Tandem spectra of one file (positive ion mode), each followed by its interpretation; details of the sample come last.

MsmsSpectrum(spectrum_id="F1", precursor_mz=449.1778, peak_list=[(125.0965, 8.8, "C8H13O+"), (171.1033, 3.5, "C9H15O3+"), (185.1153, 3.8, "C8H18NaO3+"), (203.1290, 5.1, "C10H19O4+"), (227.1270, 8.7), (241.1417, 3.8), (245.1431, 5.2), (333.0965, 9.0, "C15H18NaO7+"), (349.2083, 4.1), (351.2091, 3.4), (387.2112, 4.0), (447.2370, 10.5), (447.2744, 9.2), (449.1773, 100.0, "precursor")])
Assignment: Ion formula probably C21H30NaO9+. A better scan would help confirm this. (p = 0.71). It comes off at 5.0 min.

MsmsSpectrum(spectrum_id="F2", precursor_mz=447.1657, peak_list=[(105.0336, 18.3, "C7H5O+"), (121.0306, 4.3), (125.0933, 2.1), (149.0231, 34.4, "C8H5O3+"), (149.0604, 100.0, "C9H9O2+"), (150.0634, 9.8), (160.9896, 4.6), (193.0476, 2.0), (229.0707, 5.4, "C10H13O6+"), (320.1840, 2.2), (327.1405, 10.0, "C16H23O7+"), (387.2122, 2.5), (445.2533, 3.4), (445.3160, 6.3)])
Assignment: Ion formula probably C23H27O9+. Class: Benzene and substituted derivatives. (p = 0.90). It comes off at 5.1 min.
Candidates for C23H26O9 [M+H]+, with the chance of each: O=C(OCCOCCOCCOCCOC(=O)c1ccccc1C(=O)O)c1ccccc1 (in silico) 0.13; O=C(OCCOCCOC(=O)c1ccccc1C(=O)OCCOCCO)c1ccccc1 (in silico) 0.06; none of these 0.81

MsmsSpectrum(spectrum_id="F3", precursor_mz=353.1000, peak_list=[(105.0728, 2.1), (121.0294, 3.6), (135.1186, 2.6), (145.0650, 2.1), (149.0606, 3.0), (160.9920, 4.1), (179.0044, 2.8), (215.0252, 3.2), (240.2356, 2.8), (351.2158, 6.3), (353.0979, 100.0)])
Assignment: Ion formula probably C18H18NaO6+. A better scan would help confirm this. It comes off at 5.1 min.

MsmsSpectrum(spectrum_id="F4", precursor_mz=669.2718, peak_list=[(169.1027, 13.6, "C13H13+"), (227.1420, 36.9), (228.1487, 10.0), (309.1564, 6.5, "C13H25O8+"), (337.1076, 5.0), (369.1642, 14.6, "C20H26NaO5+"), (429.1862, 12.0, "C22H30NaO7+"), (489.2077, 24.2, "C24H34NaO9+"), (549.2288, 28.7), (550.2292, 14.4), (609.2530, 86.6, "C28H42NaO13+"), (610.2544, 24.2), (666.4467, 6.5), (669.2717, 100.0, "precursor")])
Assignment: Ion formula probably C30H46NaO15+. A better scan would help confirm this. (p = 0.73). It comes off at 5.3 min.

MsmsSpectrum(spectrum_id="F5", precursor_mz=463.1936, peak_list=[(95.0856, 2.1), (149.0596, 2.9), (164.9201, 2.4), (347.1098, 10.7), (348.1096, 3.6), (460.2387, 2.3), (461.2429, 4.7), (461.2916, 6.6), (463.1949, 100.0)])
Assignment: Ion formula C22H32NaO9+; adduct and structure open. A better scan would help confirm this. It comes off at 5.3 min.

MsmsSpectrum(spectrum_id="F6", precursor_mz=755.3096, peak_list=[(195.1188, 8.4, "C15H15+"), (253.1600, 15.9, "C18H21O+"), (254.1682, 4.5), (313.1843, 11.7, "C13H29O8+"), (395.1820, 7.2), (515.2245, 14.6, "C26H36NaO9+"), (575.2460, 10.3, "C28H40NaO11+"), (576.2485, 4.4), (635.2681, 31.1), (636.2660, 10.4), (695.2885, 54.8, "C32H48NaO15+"), (696.2940, 23.8), (697.3031, 5.6), (755.3120, 100.0, "precursor")])
Assignment: Ion formula probably C34H52NaO17+. (p = 0.67). It comes off at 5.5 min.

MsmsSpectrum(spectrum_id="F7", precursor_mz=589.3233, peak_list=[(125.0964, 43.7, "C8H13O+"), (139.0752, 17.2, "C8H11O2+"), (157.0863, 23.7, "C8H13O3+"), (171.1017, 64.1, "C9H15O3+"), (189.1119, 32.7, "C9H17O4+"), (213.1122, 55.8, "C11H17O4+"), (227.1293, 100.0, "C12H19O4+"), (228.1330, 18.1), (383.2075, 51.0, "C20H31O7+"), (397.2232, 27.3, "C21H33O7+"), (401.2187, 60.4, "C20H33O8+"), (415.2350, 25.8, "C21H35O8+"), (553.3030, 16.8, "C29H45O10+"), (571.3116, 22.8, "C29H47O11+")])
Assignment: Ion formula probably C29H49O12+. It comes off at 5.6 min.

MsmsSpectrum(spectrum_id="F8", precursor_mz=611.3066, peak_list=[(125.0957, 1.3), (163.0765, 1.3, "C10H11O2+"), (171.1014, 2.0), (197.0798, 5.5), (211.0945, 8.2), (213.1164, 2.0), (227.1279, 2.7), (307.0938, 1.2), (423.1986, 18.8), (424.2049, 5.3), (437.2176, 12.2), (438.2207, 1.9), (609.3412, 2.6), (611.3052, 100.0, "precursor")])
Assignment: Ion formula probably C29H48NaO12+. It comes off at 5.6 min.

MsmsSpectrum(spectrum_id="F9", precursor_mz=497.1794, peak_list=[(105.0346, 1.9, "C7H5O+"), (129.0527, 17.2, "C4H10NaO3+"), (163.0764, 1.9, "C10H11O2+"), (233.0797, 12.8), (234.0838, 1.4), (261.1106, 2.2), (262.1136, 1.3), (277.0694, 33.0), (278.0773, 4.5), (375.1442, 8.1), (376.1474, 1.6), (381.0973, 7.4, "C19H18NaO7+"), (409.1299, 1.5), (497.1792, 100.0, "precursor")])
Assignment: Likely formula C25H30O9 ([M+Na]+, ion C25H30NaO9+). Class: Benzene and substituted derivatives. (p = 0.90). It comes off at 5.7 min.

MsmsSpectrum(spectrum_id="F10", precursor_mz=597.3266, peak_list=[(125.0960, 3.6, "C8H13O+"), (189.1134, 4.5, "C9H17O4+"), (211.0961, 6.0), (227.1294, 7.4, "C12H19O4+"), (363.0379, 3.8), (369.1980, 3.9), (387.2419, 4.9, "C20H35O7+"), (409.2220, 31.1), (410.2252, 4.5), (416.2424, 3.7), (437.2112, 16.5, "C21H34NaO8+"), (594.3354, 5.2), (595.3462, 27.2), (597.3281, 100.0, "precursor")])
Assignment: Ion formula probably C29H50NaO11+. It comes off at 5.7 min.

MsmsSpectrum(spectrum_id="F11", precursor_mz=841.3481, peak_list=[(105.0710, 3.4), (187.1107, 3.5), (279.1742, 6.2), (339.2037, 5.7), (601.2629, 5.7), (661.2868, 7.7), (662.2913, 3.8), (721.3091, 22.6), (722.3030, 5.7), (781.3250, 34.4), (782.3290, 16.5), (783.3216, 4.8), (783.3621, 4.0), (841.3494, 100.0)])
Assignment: Mass differences fit C2H4O2 to 781.3250, C6H12O6 to 661.2868. No formula scored well. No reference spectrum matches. It comes off at 5.7 min.

MsmsSpectrum(spectrum_id="F12", precursor_mz=603.3397, peak_list=[(97.1030, 9.4, "C7H13+"), (125.0960, 34.6, "C8H13O+"), (153.0909, 16.5, "C9H13O2+"), (171.1020, 61.8, "C9H15O3+"), (189.1131, 26.4, "C9H17O4+"), (227.1288, 100.0, "C12H19O4+"), (228.1317, 10.7), (245.1375, 13.2, "C12H21O5+"), (379.2127, 10.5, "C21H31O6+"), (397.2238, 50.6, "C21H33O7+"), (415.2328, 60.7, "C21H35O8+"), (416.2371, 11.3), (567.3198, 16.3, "C30H47O10+"), (585.3279, 14.1, "C30H49O11+")])
Assignment: Ion formula probably C30H51O12+. It comes off at 5.8 min.

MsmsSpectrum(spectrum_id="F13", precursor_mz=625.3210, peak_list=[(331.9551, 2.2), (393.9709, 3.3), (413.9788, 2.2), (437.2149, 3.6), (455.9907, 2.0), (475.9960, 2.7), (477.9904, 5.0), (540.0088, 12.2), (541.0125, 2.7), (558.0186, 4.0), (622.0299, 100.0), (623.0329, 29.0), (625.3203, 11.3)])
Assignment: Ion formula probably C30H50NaO12+. This ion alone may not settle the call. Some main peaks are unassigned, so the spectrum may be mixed. It comes off at 5.8 min.

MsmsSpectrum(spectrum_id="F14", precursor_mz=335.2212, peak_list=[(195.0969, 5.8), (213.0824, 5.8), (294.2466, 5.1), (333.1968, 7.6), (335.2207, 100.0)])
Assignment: Ion formula probably C18H32NaO4+. A better scan would help confirm this. It comes off at 5.8 min.

MsmsSpectrum(spectrum_id="F15", precursor_mz=337.1068, peak_list=[(105.0341, 22.3, "C7H5O+ benzoyl"), (106.0374, 4.5), (149.0607, 11.2, "C9H9O2+ (*CCOC(=O)c1ccccc1)"), (150.0639, 2.4), (160.9918, 8.0), (161.9955, 2.7), (164.9856, 1.3), (179.0027, 7.0), (180.0063, 2.2), (197.0123, 3.9), (198.0162, 1.5), (215.0240, 2.5), (249.0461, 1.0), (337.1065, 100.0, "precursor")])
Assignment: Likely Diethylene glycol dibenzoate, O=C(OCCOCCOC(=O)c1ccccc1)c1ccccc1 (C18H18O5, [M+Na]+). Class: Benzene and substituted derivatives. (p = 0.87). It comes off at 6.0 min.
Candidates for C18H18O5 [M+Na]+, with the chance of each: Diethylene glycol dibenzoate, O=C(OCCOCCOC(=O)c1ccccc1)c1ccccc1 0.87; none of these 0.13

MsmsSpectrum(spectrum_id="F16", precursor_mz=332.1507, peak_list=[(77.0390, 2.6), (105.0344, 67.3, "C7H5O+ benzoyl"), (106.0374, 4.0), (149.0604, 100.0, "C9H9O2+ (*CCOC(=O)c1ccccc1)"), (150.0639, 8.9), (160.9922, 30.4), (179.0025, 24.4), (197.0135, 19.6), (215.0243, 7.4), (249.0452, 3.8), (267.0549, 3.9), (285.0660, 2.2)])
Assignment: Likely Diethylene glycol dibenzoate, O=C(OCCOCCOC(=O)c1ccccc1)c1ccccc1 (C18H18O5, [M+NH4]+). Class: Benzene and substituted derivatives. (p = 0.88). It comes off at 6.0 min.
Candidates for C18H18O5 [M+NH4]+, with the chance of each: Diethylene glycol dibenzoate, O=C(OCCOCCOC(=O)c1ccccc1)c1ccccc1 0.88; none of these 0.12

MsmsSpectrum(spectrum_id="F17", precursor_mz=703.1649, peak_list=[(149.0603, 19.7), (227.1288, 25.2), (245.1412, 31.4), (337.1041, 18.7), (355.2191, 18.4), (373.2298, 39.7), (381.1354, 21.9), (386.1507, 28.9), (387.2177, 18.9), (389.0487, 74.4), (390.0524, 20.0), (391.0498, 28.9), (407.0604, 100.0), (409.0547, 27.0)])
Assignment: Ranked ion formulas (unconfirmed): C29H36O18P+ (score 0.14, explains 96%). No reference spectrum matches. It comes off at 6.0 min.

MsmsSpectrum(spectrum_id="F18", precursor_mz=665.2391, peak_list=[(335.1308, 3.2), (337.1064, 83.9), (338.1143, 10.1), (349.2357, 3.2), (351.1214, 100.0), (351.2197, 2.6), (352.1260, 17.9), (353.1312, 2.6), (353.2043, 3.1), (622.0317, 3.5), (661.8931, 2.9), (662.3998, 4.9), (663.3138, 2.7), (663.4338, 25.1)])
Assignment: Ranked ion formulas (unconfirmed): C39H37O10+ (score 0.24, explains 70%). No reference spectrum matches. It comes off at 6.4 min.

MsmsSpectrum(spectrum_id="F19", precursor_mz=365.1389, peak_list=[(105.0347, 10.2, "C7H5O+"), (106.0377, 2.3), (160.9919, 2.0), (163.0763, 3.1, "C10H11O2+"), (179.0025, 1.9), (197.0138, 0.8), (198.0172, 0.5), (215.0308, 0.6, "C10H8NaO4+"), (365.1381, 100.0, "precursor")])
Assignment: Tentatively Di(propylene glycol) dibenzoate, CC(COCC(C)OC(=O)c1ccccc1)OC(=O)c1ccccc1 (C20H22O5, [M+Na]+). Class: Benzene and substituted derivatives. (p = 0.53). It comes off at 6.6 min.
Candidates for C20H22O5 [M+Na]+, with the chance of each: Di(propylene glycol) dibenzoate, CC(COCC(C)OC(=O)c1ccccc1)OC(=O)c1ccccc1 0.53; 2-(2-benzoyloxypropoxy)propyl benzoate, CC(COC(=O)c1ccccc1)OCC(C)OC(=O)c1ccccc1 0.16; 2-(1-benzoyloxypropan-2-yloxy)propyl benzoate, CC(COC(=O)c1ccccc1)OC(C)COC(=O)c1ccccc1 0.07; none of these 0.24

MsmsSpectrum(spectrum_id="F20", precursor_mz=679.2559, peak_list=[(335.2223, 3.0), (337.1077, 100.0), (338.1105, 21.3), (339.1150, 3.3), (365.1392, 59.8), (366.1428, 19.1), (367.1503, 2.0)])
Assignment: Ranked ion formulas (unconfirmed): C40H39O10+ (score 0.16, explains 91%). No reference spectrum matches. It comes off at 6.6 min.

MsmsSpectrum(spectrum_id="F21", precursor_mz=343.1576, peak_list=[(77.0393, 2.6), (91.0586, 2.2), (95.0523, 3.7), (105.0347, 100.0, "C7H5O+"), (106.0382, 7.8), (163.0771, 86.7, "C10H11O2+"), (164.0794, 10.8)])
Assignment: Tentatively Di(propylene glycol) dibenzoate, CC(COCC(C)OC(=O)c1ccccc1)OC(=O)c1ccccc1 (C20H22O5, [M+H]+). Class: Benzene and substituted derivatives. (p = 0.61). It comes off at 6.6 min.
Candidates for C20H22O5 [M+H]+, with the chance of each: Di(propylene glycol) dibenzoate, CC(COCC(C)OC(=O)c1ccccc1)OC(=O)c1ccccc1 0.61; 2-(2-benzoyloxypropoxy)propyl benzoate, CC(COC(=O)c1ccccc1)OCC(C)OC(=O)c1ccccc1 0.11; 3-(3-benzoyloxypropoxy)propyl benzoate, O=C(OCCCOCCCOC(=O)c1ccccc1)c1ccccc1 0.10; 2-(1-benzoyloxypropan-2-yloxy)propyl benzoate, CC(COC(=O)c1ccccc1)OC(C)COC(=O)c1ccccc1 0.09; none of these 0.09

MsmsSpectrum(spectrum_id="F22", precursor_mz=412.3815, peak_list=[(83.0867, 2.9), (102.0921, 15.8, "C5H12NO+"), (107.0866, 3.1), (119.0860, 3.4), (128.1084, 3.1), (255.2337, 61.6, "C16H31O2+"), (256.2414, 9.0), (272.2605, 14.4, "C16H34NO2+"), (312.2927, 100.0, "C19H38NO2+"), (313.2965, 20.6), (314.2966, 3.5), (338.3068, 3.4), (371.1600, 3.0), (412.3799, 43.6, "precursor")])
Assignment: Likely formula C25H49NO3 ([M+H]+, ion C25H50NO3+). A better scan would help confirm this. (p = 0.71). It comes off at 6.6 min.
Candidates for C25H49NO3 [M+H]+, with the chance of each: CCCCCCCCCCCCCC(=O)OCCN1C(C)(C)CC(O)CC1(C)C (in silico) 0.13; none of these 0.87

MsmsSpectrum(spectrum_id="F23", precursor_mz=379.1180, peak_list=[(105.0344, 63.3, "C7H5O+"), (106.0366, 5.8), (129.0502, 2.3), (163.0770, 100.0, "C10H11O2+"), (164.0796, 10.0), (337.2113, 2.3)])
Assignment: Likely formula C20H20O6 ([M+Na]+, ion C20H20NaO6+). Class: Benzene and substituted derivatives. (p = 0.81). It comes off at 6.6 min.
Candidates for C20H20O6 [M+Na]+, with the chance of each: CC(COC(=O)C(C)OC(=O)c1ccccc1)OC(=O)c1ccccc1 (in silico) 0.06; CC(COC(=O)c1ccccc1)OC(=O)C(C)OC(=O)c1ccccc1 (in silico) 0.04; none of these 0.90

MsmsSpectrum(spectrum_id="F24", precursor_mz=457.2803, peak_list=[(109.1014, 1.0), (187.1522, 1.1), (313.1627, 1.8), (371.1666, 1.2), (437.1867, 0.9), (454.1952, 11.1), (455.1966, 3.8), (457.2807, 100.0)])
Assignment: Ion formula probably C22H42NaO8+. It comes off at 6.7 min.

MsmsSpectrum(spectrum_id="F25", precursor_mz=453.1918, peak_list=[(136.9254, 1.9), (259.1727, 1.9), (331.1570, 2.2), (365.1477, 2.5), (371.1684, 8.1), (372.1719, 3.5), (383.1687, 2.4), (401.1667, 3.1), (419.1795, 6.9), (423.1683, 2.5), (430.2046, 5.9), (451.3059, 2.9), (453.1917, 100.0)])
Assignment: Ion formula probably C24H30NaO7+. A better scan would help confirm this. It comes off at 6.7 min.

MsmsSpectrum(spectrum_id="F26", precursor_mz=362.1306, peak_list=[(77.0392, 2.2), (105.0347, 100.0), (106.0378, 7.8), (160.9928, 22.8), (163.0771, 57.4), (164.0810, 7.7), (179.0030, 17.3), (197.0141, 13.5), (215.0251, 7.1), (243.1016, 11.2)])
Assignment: No formula scored well. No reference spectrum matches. It comes off at 6.7 min.

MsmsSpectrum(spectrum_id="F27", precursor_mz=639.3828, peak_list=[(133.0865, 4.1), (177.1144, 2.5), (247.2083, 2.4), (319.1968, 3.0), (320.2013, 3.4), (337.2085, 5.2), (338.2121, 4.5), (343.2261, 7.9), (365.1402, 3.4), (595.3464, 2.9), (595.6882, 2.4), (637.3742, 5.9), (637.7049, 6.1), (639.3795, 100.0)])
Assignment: No formula scored well. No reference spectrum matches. It comes off at 6.8 min.

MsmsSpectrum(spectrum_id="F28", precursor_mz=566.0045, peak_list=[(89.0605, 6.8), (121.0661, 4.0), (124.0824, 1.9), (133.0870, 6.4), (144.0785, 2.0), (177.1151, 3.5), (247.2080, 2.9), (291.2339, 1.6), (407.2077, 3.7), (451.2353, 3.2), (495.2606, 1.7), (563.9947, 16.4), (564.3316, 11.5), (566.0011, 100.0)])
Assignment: By mass alone: 89.0605 C4H9O2+. No formula scored well. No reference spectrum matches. It comes off at 6.8 min.

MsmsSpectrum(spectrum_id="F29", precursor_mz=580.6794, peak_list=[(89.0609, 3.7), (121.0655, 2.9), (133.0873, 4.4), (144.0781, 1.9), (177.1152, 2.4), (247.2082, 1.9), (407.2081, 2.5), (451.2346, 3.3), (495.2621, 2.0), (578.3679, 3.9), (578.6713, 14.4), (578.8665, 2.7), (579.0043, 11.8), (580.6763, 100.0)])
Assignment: By mass alone: 89.0609 C4H9O2+. No formula scored well. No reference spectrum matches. It comes off at 6.8 min.

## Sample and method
Organism: Homo sapiens
MS platform: maXis
Sample: method: C18 RP-UHPLC, positive, Bruker maXis Impact; treatment: before probiotic supplement; clinical group: pregnant; material: rectal swab
Study: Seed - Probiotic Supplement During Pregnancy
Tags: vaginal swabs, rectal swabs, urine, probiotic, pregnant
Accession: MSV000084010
